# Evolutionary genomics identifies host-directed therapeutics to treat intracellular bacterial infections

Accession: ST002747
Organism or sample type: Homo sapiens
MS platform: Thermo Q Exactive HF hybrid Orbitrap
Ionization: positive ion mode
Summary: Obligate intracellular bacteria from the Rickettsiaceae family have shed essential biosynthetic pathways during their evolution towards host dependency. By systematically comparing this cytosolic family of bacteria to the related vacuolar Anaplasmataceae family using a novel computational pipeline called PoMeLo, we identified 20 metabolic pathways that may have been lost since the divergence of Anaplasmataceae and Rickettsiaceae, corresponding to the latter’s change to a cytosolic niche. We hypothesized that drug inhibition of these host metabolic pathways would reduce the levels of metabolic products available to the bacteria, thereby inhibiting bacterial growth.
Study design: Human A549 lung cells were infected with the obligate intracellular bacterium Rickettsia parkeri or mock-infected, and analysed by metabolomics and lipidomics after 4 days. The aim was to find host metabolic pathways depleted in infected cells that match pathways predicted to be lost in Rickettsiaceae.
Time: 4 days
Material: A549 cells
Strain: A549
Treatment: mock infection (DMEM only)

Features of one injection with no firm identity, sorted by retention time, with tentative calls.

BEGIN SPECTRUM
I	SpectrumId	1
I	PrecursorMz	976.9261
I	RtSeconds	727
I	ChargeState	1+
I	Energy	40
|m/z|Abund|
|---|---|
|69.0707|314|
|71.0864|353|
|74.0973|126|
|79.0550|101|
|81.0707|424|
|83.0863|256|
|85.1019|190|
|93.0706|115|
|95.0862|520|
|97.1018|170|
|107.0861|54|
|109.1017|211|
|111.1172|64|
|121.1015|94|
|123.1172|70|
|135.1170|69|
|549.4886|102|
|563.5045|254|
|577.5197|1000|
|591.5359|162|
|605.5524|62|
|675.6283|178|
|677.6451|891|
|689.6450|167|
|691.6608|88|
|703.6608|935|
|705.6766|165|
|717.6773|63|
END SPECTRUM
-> Composition C62H122NO6+; not identified further.

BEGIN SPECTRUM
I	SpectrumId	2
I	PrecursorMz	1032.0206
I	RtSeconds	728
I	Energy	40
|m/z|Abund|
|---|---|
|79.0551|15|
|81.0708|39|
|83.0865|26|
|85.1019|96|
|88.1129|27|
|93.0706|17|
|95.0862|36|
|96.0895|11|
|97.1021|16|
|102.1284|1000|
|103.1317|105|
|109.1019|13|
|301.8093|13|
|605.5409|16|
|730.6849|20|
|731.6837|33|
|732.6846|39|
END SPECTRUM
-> By mass alone: 102.1284 C6H16N+, 85.1019 C6H13+.

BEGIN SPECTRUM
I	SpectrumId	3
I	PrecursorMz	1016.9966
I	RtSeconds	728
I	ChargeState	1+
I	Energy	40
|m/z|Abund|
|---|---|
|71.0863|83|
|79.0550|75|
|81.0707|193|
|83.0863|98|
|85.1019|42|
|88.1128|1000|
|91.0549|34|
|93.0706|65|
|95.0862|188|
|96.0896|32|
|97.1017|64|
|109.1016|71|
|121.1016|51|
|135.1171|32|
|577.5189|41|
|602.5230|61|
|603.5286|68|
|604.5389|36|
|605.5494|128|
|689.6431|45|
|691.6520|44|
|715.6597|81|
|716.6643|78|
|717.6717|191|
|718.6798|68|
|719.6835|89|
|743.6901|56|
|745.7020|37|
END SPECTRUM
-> By mass alone: 121.1016 C9H13+, 109.1016 C8H13+, 97.1017 C7H13+, 95.0862 C7H11+, 93.0706 C7H9+, 88.1128 C5H14N+, 83.0863 C6H11+, 81.0707 C6H9+, 79.0550 C6H7+, 71.0863 C5H11+. The spectrum may be mixed.

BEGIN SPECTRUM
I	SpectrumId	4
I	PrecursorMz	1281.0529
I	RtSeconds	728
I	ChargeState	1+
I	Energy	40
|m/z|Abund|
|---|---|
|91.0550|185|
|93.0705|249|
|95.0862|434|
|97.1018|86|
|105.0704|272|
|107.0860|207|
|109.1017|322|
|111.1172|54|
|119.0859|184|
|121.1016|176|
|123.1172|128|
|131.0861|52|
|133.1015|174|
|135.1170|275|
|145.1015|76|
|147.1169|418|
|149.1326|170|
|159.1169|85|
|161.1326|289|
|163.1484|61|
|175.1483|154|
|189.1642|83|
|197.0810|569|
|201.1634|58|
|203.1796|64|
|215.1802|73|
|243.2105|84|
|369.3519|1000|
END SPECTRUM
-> By mass alone: 145.1015 C11H13+, 135.1170 C10H15+, 133.1015 C10H13+, 131.0861 C10H11+, 123.1172 C9H15+, 121.1016 C9H13+, 119.0859 C9H11+, 111.1172 C8H15+, 109.1017 C8H13+, 107.0860 C8H11+, 105.0704 C8H9+, 97.1018 C7H13+, 95.0862 C7H11+, 93.0705 C7H9+, 91.0550 C7H7+.

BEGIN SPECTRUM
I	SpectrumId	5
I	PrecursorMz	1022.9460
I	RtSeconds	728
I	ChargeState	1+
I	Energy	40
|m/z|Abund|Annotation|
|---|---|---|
|71.0864|830|C5H11+|
|79.0550|339|C6H7+|
|81.0707|415|C6H9+|
|83.0863|200|C6H11+|
|85.1020|562|C6H13+|
|91.0550|468|C7H7+|
|93.0706|267|C7H9+|
|95.0862|349|C7H11+|
|97.1019|142|C7H13+|
|105.0704|236|C8H9+|
|107.0861|115|C8H11+|
|109.1017|139|C8H13+|
|117.0702|131|C9H9+|
|119.0858|147|C9H11+|
|121.1016|125|C9H13+|
|131.0859|175|C10H11+|
|451.4166|117|C29H55O3+|
|609.5256|125|C39H70NaO3+|
|611.5393|194|C39H72NaO3+|
|637.5565|112|C41H74NaO3+|
|649.6512|197|C43H85O3+|
|675.6655|729|C43H88NaO3+|
|677.6816|538||
|737.6427|326||
|739.6603|310|C47H88NaO4+|
|763.6598|219||
|764.6642|200||
|765.6738|1000||
END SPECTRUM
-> Best ion formula, uncertain: C65H125NNaO5+. Another ion of the same compound would help confirm this. (p = 0.56)

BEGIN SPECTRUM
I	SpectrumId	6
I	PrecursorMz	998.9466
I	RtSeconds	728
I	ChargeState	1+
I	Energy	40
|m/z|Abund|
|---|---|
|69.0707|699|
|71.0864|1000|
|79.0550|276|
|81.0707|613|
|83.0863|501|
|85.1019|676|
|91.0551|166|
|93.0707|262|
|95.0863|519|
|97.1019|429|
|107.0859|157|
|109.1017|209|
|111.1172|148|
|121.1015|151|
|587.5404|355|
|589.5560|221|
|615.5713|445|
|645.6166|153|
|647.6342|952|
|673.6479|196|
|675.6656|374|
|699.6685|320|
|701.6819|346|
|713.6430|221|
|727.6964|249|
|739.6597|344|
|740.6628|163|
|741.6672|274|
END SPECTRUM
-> By mass alone: 121.1015 C9H13+, 111.1172 C8H15+, 109.1017 C8H13+, 107.0859 C8H11+, 97.1019 C7H13+, 95.0863 C7H11+, 93.0707 C7H9+, 91.0551 C7H7+, 85.1019 C6H13+, 83.0863 C6H11+, 81.0707 C6H9+, 79.0550 C6H7+, 71.0864 C5H11+, 69.0707 C5H9+.

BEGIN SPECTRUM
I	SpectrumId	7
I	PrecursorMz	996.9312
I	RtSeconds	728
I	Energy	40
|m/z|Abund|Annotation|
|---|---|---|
|69.0707|247|C5H9+|
|71.0864|390|C5H11+|
|79.0550|287|C6H7+|
|81.0707|409|C6H9+|
|83.0862|177|C6H11+|
|85.1019|232|C6H13+|
|91.0550|264|C7H7+|
|93.0706|295|C7H9+|
|95.0500|57|C6H7O+|
|95.0862|333|C7H11+|
|97.1019|141|C7H13+|
|105.0705|109|C8H9+|
|107.0860|141|C8H11+|
|109.1018|141|C8H13+|
|119.0863|77|C9H11+|
|121.1016|102|C9H13+|
|131.0860|90|C10H11+|
|133.1014|60|C10H13+|
|145.1020|54|C11H13+|
|240.2689|78||
|301.7769|63||
|451.4161|164|C29H55O3+|
|611.5416|107|C41H71O3+|
|649.6501|431||
|711.6292|309||
|713.6466|207|C47H85O4+|
|737.6472|55||
|739.6606|1000||
END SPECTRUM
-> Composition C65H122NO5+; not identified further. Another ion of the same compound would help confirm this. (p = 0.92)

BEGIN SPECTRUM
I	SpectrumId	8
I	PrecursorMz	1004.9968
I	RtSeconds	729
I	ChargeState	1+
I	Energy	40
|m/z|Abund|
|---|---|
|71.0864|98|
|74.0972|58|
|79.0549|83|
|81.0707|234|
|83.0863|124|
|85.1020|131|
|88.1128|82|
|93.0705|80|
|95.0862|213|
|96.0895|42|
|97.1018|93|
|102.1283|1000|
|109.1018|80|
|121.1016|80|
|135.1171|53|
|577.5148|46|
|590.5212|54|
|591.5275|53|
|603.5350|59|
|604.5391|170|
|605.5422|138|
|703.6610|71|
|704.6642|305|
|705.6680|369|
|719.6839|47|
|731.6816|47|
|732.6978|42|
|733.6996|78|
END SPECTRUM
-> By mass alone: 135.1171 C10H15+, 121.1016 C9H13+, 109.1018 C8H13+, 102.1283 C6H16N+, 97.1018 C7H13+, 95.0862 C7H11+, 93.0705 C7H9+, 88.1128 C5H14N+, 85.1020 C6H13+, 83.0863 C6H11+, 81.0707 C6H9+, 79.0549 C6H7+, 74.0972 C4H12N+, 71.0864 C5H11+. The spectrum may be mixed.
